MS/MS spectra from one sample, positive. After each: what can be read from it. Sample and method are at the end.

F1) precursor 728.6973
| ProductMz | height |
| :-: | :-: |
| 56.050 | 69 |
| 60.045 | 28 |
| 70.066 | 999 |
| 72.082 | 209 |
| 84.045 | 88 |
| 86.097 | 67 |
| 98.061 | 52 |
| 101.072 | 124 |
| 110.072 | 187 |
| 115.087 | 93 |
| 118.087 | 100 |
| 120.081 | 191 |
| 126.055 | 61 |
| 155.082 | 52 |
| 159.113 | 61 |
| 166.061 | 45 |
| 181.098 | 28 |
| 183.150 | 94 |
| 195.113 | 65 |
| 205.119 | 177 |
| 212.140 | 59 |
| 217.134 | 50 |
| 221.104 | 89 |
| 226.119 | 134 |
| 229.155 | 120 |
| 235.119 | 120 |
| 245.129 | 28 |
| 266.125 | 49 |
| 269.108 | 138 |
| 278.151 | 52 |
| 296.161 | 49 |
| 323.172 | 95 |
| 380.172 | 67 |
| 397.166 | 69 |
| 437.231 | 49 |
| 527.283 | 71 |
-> Fragments with one fitting formula: 159.113 C7H15N2O2+, 155.082 C7H11N2O2+, 126.055 C6H8NO2+, 120.081 C8H10N+, 118.087 C5H12NO2+, 115.087 C5H11N2O+, 110.072 C5H8N3+, 101.072 C4H9N2O+, 98.061 C5H8NO+, 86.097 C5H12N+, 84.045 C4H6NO+. Commonly read as 120.081 (phenylalanine immonium), 110.072 (histidine immonium), though other structures fit. Eluted at 8.9 min.

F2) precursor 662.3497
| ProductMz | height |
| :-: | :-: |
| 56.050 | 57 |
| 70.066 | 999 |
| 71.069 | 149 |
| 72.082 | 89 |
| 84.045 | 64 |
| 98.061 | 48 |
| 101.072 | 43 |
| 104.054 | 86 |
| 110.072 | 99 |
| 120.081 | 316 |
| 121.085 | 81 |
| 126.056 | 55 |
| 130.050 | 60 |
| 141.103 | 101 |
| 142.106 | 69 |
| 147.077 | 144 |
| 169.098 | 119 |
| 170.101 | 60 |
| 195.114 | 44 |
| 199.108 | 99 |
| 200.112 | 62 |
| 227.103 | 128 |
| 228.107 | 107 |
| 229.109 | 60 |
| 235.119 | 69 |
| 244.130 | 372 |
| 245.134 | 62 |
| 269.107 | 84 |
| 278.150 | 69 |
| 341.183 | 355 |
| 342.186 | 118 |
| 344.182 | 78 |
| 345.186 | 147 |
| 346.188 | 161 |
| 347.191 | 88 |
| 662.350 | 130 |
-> Fragments with one fitting formula: 169.098 C8H13N2O2+, 147.077 C5H11N2O3+, 141.103 C7H13N2O+, 130.050 C5H8NO3+, 126.056 C6H8NO2+, 120.081 C8H10N+, 110.072 C5H8N3+. Commonly read as 120.081 (phenylalanine immonium), though other structures fit. Eluted at 8.9 min.

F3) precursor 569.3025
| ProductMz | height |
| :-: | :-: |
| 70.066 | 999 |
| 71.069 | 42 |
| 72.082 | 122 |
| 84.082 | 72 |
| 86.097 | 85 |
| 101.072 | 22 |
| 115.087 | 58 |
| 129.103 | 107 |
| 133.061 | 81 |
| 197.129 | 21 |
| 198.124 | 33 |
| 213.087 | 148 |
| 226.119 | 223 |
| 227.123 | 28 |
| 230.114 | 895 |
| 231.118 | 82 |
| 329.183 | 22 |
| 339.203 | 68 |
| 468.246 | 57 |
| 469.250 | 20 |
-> Fragments with one fitting formula: 129.103 C6H13N2O+, 115.087 C5H11N2O+, 86.097 C5H12N+, 84.082 C5H10N+. Eluted at 9.0 min.

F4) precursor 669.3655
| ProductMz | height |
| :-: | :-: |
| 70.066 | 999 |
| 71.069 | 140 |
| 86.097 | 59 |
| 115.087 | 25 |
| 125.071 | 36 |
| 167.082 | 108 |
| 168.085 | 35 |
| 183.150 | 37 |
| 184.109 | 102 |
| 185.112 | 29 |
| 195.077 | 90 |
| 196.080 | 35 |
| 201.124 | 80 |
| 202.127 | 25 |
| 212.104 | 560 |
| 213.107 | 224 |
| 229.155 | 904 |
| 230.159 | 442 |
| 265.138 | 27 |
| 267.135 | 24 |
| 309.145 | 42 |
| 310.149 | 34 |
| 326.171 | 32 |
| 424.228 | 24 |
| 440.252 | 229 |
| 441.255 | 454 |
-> C30H50N7O10+; most likely C30H49N7O10 as [M+H]+. No structure assigned. What was isolated is the M+1 isotope of that ion. Eluted at 9.0 min.

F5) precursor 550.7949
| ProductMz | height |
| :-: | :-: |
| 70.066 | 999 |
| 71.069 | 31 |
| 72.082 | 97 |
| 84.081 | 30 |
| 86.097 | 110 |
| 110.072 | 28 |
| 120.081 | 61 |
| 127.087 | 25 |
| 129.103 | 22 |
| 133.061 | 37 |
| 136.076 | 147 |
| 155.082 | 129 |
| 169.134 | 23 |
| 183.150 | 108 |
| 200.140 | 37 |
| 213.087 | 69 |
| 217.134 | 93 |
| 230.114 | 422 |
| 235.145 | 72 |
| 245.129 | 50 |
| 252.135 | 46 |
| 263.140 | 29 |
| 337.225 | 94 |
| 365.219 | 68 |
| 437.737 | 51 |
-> Fragments with one fitting formula: 155.082 C7H11N2O2+, 136.076 C8H10NO+, 120.081 C8H10N+, 86.097 C5H12N+. Eluted at 9.0 min.

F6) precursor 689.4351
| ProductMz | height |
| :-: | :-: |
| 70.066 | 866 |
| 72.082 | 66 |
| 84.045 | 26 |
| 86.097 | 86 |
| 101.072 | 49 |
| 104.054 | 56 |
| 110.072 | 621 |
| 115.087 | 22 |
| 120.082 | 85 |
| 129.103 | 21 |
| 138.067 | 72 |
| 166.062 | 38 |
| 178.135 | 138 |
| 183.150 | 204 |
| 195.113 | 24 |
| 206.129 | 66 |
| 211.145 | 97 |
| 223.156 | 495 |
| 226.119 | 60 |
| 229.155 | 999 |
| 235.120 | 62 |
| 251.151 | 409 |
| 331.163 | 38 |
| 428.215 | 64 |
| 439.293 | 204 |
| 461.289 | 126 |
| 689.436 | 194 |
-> [M+H]+ of C34H56N8O7; a weak lead is CC(C)CC(NC(=O)C1CCCN1C(=O)C(CC(C)C)NC(=O)C1CCCN1C(=O)C(CC(C)C)NC(=O)C(N)Cc1cnc[nH]1)C(=O)O or something close to it. Eluted at 9.0 min.
Annotated peaks: 70.066 C4H8N+; 72.082 C4H10N+; 86.097 C5H12N+; 101.072 C4H9N2O+; 110.072 C5H8N3+; 120.082 C8H10N+; 138.067 C6H8N3O+; 178.135 C10H16N3+; 183.150 C10H19N2O+; 206.129 C11H16N3O+; 211.145 C11H19N2O2+; 223.156 C11H19N4O+; 226.119 C10H16N3O3+; 229.155 C11H21N2O3+; 235.120 C11H15N4O2+; 251.151 C12H19N4O2+; 428.215 C18H30N5O7+; 439.293 C22H39N4O5+; 461.289 C23H37N6O4+; 689.436 C34H57N8O7+ (precursor)
Chance of each structure for C34H56N8O7 [M+H]+: CC(C)CC(NC(=O)C1CCCN1C(=O)C(CC(C)C)NC(=O)C1CCCN1C(=O)C(CC(C)C)NC(=O)C(N)Cc1cnc[nH]1)C(=O)O (31%); CC(C)CC(N)C(=O)NC(Cc1cnc[nH]1)C(=O)NC(CC(C)C)C(=O)N1CCCC1C(=O)NC(CC(C)C)C(=O)N1CCCC1C(=O)O (4%); other (65%)

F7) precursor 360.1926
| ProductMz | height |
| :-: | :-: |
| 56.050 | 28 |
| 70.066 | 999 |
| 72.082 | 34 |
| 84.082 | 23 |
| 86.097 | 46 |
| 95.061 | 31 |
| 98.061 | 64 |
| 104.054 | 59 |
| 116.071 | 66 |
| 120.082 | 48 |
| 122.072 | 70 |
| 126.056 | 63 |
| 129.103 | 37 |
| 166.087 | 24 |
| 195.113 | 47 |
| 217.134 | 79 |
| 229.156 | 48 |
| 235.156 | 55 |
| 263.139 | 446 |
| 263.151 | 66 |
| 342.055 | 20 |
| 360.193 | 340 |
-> [M+H]+ of C19H25N3O4; a weak lead is Pro-Pro-Phe, O=C(O)C(Cc1ccccc1)NC(=O)C1CCCN1C(=O)C1CCCN1 or something close to it. Likely class: Polypeptides. A better scan would help confirm this. Eluted at 8.6 min.
Annotated peaks: 70.066 C4H8N+; 86.097 C5H12N+; 98.061 C5H8NO+; 116.071 C5H10NO2+; 120.082 C8H10N+; 122.072 C6H8N3+; 126.056 C6H8NO2+; 195.113 C10H15N2O2+; 217.134 C13H17N2O+; 229.156 C11H21N2O3+; 263.139 C14H19N2O3+ loss of C5H7NO; 360.193 C19H26N3O4+ (precursor)
Chance of each structure for C19H25N3O4 [M+H]+: Pro-Pro-Phe, O=C(O)C(Cc1ccccc1)NC(=O)C1CCCN1C(=O)C1CCCN1 (68%); other (32%)

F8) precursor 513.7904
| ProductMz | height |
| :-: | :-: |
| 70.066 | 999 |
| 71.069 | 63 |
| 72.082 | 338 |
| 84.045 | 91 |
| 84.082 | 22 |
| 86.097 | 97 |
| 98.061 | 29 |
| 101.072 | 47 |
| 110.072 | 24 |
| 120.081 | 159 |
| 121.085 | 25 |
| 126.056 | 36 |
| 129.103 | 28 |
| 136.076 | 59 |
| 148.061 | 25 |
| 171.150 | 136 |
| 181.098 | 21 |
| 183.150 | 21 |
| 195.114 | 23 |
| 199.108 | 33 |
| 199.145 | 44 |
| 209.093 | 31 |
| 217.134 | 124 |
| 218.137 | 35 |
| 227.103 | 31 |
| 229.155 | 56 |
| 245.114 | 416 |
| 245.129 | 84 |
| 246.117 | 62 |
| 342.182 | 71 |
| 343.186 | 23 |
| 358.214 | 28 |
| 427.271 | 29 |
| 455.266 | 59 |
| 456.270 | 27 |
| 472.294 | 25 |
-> Fragments with one fitting formula: 171.150 C9H19N2O+, 136.076 C8H10NO+, 120.081 C8H10N+, 86.097 C5H12N+, 84.045 C4H6NO+. Commonly read as 120.081 (phenylalanine immonium), though other structures fit. Eluted at 9.0 min.

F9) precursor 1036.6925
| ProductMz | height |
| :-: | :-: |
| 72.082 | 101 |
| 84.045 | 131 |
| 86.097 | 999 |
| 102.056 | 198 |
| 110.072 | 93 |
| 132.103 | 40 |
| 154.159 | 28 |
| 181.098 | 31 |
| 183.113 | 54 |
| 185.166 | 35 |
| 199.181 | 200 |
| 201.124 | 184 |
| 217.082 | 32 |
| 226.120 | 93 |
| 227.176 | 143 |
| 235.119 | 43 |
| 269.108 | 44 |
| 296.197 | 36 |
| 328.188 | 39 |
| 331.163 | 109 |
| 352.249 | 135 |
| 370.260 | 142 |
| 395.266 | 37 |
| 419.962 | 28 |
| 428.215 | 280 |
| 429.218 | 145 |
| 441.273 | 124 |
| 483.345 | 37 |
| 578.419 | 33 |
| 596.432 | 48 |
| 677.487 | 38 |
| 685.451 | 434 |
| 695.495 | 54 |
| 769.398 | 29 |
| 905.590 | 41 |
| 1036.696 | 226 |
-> C53H94N7O13+; most likely C53H93N7O13 as [M+H]+. No structure assigned. Likely class: Peptidomimetics. Eluted at 9.0 min.
Annotated peaks: 72.082 C4H10N+; 84.045 C4H6NO+; 86.097 C5H12N+; 102.056 C4H8NO2+; 110.072 C5H8N3+; 132.103 C6H14NO2+; 183.113 C9H15N2O2+; 199.181 C11H23N2O+; 201.124 C9H17N2O3+; 226.120 C10H16N3O3+; 227.176 C12H23N2O2+; 269.108 C19H13N2+; 331.163 C13H23N4O6+; 352.249 C20H34NO4+; 370.260 C20H36NO5+; 429.218 C27H29N2O3+; 441.273 C21H37N4O6+; 905.590 C48H81N4O12+; 1036.696 C53H94N7O13+ (precursor)
Chance of each structure for C53H93N7O13 [M+H]+: Surfactin C, CC(C)CCCCCCCCCC1CC(O)=NC(CCC(=O)O)C(O)=NC(CC(C)C)C(O)=NC(CC(C)C)C(O)=NC(C(C)C)C(O)=NC(CC(=O)O)C(O)=NC(CC(C)C)C(O)=NC(CC(C)C)C(=O)O1 (30%); CC(C)CCCCCCCCCCC1OC(=O)C(CC(C)C)NC(=O)C(CC(C)C)NC(=O)C(CC(=O)O)NC(=O)C(C(C)C)NC(=O)C(CC(C)C)NC(=O)C(CC(C)C)NC(=O)C(CCC(=O)O)NC1=O (10%); CCCCCCCCCCCCC1CC(=O)NC(CCC(=O)O)C(=O)NC(CC(C)C)C(=O)NC(CC(C)C)C(=O)NC(C(C)C)C(=O)NC(CC(=O)O)C(=O)NC(CC(C)C)C(=O)NC(CC(C)C)C(=O)O1 (8%); CCC(C)CCCCCCCCC1CC(=O)NC(CCC(=O)O)C(=O)NC(CC(C)C)C(=O)NC(CC(C)C)C(=O)NC(C(C)C)C(=O)NC(CC(=O)O)C(=O)NC(CC(C)C)C(=O)NC(C(C)CC)C(=O)O1 (4%); CCC(C)CCCCCCCCC1CC(O)=NC(CCC(=O)O)C(O)=NC(CC(C)C)C(O)=NC(CC(C)C)C(O)=NC(C(C)C)C(O)=NC(CC(=O)O)C(O)=NC(CC(C)C)C(O)=NC(CC(C)C)C(=O)O1 (4%); other (44%)

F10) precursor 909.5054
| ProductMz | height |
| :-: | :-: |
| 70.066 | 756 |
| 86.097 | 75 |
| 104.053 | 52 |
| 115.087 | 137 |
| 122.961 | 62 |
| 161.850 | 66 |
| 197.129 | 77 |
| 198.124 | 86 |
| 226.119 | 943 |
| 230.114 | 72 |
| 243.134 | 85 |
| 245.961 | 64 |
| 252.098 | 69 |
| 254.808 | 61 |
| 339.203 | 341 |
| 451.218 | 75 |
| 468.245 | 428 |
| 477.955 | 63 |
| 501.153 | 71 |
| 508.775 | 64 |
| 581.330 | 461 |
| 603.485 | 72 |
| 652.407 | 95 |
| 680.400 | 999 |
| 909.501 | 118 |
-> Fragments with one fitting formula: 115.087 C5H11N2O+, 86.097 C5H12N+. Eluted at 8.8 min.

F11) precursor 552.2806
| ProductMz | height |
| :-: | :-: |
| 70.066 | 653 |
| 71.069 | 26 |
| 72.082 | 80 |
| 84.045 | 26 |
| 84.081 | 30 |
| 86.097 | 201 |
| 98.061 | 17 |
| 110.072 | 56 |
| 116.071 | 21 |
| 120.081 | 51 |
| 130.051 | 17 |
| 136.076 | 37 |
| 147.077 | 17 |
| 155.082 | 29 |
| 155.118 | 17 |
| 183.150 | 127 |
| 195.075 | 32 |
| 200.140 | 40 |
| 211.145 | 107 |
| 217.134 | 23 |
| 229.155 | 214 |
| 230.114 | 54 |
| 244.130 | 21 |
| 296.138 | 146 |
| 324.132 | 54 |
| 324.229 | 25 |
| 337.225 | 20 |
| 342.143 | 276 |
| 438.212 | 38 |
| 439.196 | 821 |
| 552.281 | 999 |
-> Best ion formula, uncertain: C27H39N5NaO6+. Eluted at 8.9 min.
Annotated peaks: 70.066 C4H8N+; 72.082 C4H10N+; 86.097 C5H12N+; 110.072 C5H8N3+; 120.081 C8H10N+; 136.076 C8H10NO+; 183.150 C10H19N2O+; 200.140 C9H18N3O2+; 211.145 C11H19N2O2+; 229.155 C11H21N2O3+; 230.114 C9H16N3O4+; 296.138 C15H19N3NaO2+; 342.143 C16H21N3NaO4+; 438.212 C21H29N5NaO4+; 439.196 C21H28N4NaO5+; 552.281 C27H39N5NaO6+ (precursor)

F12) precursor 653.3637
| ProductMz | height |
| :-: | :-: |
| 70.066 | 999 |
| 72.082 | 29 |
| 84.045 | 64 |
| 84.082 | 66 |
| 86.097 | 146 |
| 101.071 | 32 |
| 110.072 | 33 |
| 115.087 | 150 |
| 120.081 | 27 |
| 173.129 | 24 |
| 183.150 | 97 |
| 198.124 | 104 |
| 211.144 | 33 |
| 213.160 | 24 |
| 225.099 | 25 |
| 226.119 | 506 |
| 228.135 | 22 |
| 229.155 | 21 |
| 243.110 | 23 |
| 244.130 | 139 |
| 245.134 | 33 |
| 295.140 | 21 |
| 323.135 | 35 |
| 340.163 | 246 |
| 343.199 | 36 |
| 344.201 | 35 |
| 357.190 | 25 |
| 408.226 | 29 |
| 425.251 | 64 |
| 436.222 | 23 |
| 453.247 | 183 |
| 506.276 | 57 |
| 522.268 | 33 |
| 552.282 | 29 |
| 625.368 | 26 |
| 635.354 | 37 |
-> C29H49N8O9+; most likely C29H48N8O9 as [M+H]+. No structure assigned. Eluted at 8.8 min.
Annotated peaks: 70.066 C4H8N+; 84.045 C4H6NO+; 84.082 C5H10N+; 86.097 C5H12N+; 115.087 C5H11N2O+; 183.150 C10H19N2O+; 198.124 C9H16N3O2+; 226.119 C10H16N3O3+; 244.130 C10H18N3O4+; 340.163 C14H22N5O5+; 425.251 C18H37N2O9+; 453.247 C20H33N6O6+

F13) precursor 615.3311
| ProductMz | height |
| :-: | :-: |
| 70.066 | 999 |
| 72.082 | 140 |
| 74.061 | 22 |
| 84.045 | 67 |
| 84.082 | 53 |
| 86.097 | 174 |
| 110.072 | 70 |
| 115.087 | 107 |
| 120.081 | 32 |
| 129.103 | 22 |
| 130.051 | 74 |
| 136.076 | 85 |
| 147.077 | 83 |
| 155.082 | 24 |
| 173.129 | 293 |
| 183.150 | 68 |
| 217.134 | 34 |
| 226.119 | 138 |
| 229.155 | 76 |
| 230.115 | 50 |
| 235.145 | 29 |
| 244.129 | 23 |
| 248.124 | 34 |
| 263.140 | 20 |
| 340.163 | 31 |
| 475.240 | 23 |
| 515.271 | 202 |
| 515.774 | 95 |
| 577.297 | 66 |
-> Fragments with one fitting formula: 173.129 C8H17N2O2+, 147.077 C5H11N2O3+, 136.076 C8H10NO+, 130.051 C5H8NO3+, 115.087 C5H11N2O+, 110.072 C5H8N3+, 86.097 C5H12N+, 84.082 C5H10N+. Commonly read as 86.097 (leucine or isoleucine immonium), though other structures fit. Eluted at 8.9 min.

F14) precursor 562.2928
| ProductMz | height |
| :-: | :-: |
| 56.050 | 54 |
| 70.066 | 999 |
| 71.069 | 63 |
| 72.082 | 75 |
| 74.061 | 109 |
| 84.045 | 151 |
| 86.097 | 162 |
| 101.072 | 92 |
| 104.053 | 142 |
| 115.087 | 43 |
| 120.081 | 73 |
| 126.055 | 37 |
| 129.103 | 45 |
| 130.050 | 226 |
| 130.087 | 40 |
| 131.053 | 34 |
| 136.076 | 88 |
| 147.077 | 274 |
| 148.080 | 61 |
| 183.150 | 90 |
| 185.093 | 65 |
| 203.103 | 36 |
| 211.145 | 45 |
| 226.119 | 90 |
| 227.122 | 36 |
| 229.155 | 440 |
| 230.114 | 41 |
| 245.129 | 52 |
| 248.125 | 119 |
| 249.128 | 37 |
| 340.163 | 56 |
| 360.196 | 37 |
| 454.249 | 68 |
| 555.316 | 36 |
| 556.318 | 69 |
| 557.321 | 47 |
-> Best ion formula, uncertain: C24H44N5O8S+. The call may need more than this one scan. Eluted at 9.0 min.
Annotated peaks: 56.050 C3H6N+; 70.066 C4H8N+; 72.082 C4H10N+; 74.061 C3H8NO+; 84.045 C4H6NO+; 86.097 C5H12N+; 101.072 C4H9N2O+; 104.053 C4H10NS+; 115.087 C5H11N2O+; 120.081 C8H10N+; 129.103 C6H13N2O+; 130.050 C5H8NO3+; 136.076 C8H10NO+; 147.077 C5H11N2O3+; 183.150 C10H19N2O+; 185.093 C8H13N2O3+; 211.145 C11H19N2O2+; 226.119 C10H16N3O3+; 229.155 C11H21N2O3+; 230.114 C9H16N3O4+; 245.129 C14H17N2O2+; 248.125 C9H18N3O5+; 340.163 C14H22N5O5+

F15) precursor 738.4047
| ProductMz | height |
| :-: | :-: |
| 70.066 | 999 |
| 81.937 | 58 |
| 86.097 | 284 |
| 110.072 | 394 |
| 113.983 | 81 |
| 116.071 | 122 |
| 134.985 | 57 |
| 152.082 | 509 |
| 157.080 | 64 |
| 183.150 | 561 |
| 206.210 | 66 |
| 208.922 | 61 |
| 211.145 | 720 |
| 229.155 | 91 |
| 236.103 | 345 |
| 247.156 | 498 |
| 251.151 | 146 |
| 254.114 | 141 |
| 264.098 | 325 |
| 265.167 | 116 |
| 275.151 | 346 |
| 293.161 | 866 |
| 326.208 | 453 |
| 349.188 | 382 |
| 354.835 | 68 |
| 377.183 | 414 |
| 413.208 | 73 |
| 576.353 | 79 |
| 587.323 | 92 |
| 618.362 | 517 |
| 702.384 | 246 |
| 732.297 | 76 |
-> C34H56N7O11+; most likely C34H55N7O11 as [M+H]+. No structure assigned. Eluted at 8.7 min.
Annotated peaks: 70.066 C4H8N+; 86.097 C5H12N+; 110.072 C5H8N3+; 113.983 C3NO4+; 116.071 C5H10NO2+; 152.082 C7H10N3O+; 183.150 C10H19N2O+; 206.210 C7H24N7+; 211.145 C11H19N2O2+; 229.155 C11H21N2O3+; 236.103 C11H14N3O3+; 251.151 C12H19N4O2+; 254.114 C11H16N3O4+; 264.098 C12H14N3O4+; 265.167 C13H21N4O2+; 326.208 C16H28N3O4+; 349.188 C17H25N4O4+; 413.208 C23H29N2O5+; 576.353 C28H46N7O6+; 702.384 C34H52N7O9+ loss of 2 H2O
Chance of each structure for C34H55N7O11 [M+H]+: CC(C)CC(NC(=O)C1CCCN1C(=O)C(CC(C)C)NC(=O)C(Cc1cnc[nH]1)NCC(=O)C(O)C(O)C(O)CO)C(=O)N1CCCC1C(=O)O (in silico) (13%); other (87%)

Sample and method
Source: Pseudomonas putida
Mass spectrometer: Q Exactive
Preparation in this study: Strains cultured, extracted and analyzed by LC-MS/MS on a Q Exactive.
Strain: 16YSM-E48
Title: Tiny Earth JGI strains Batch 1
Repository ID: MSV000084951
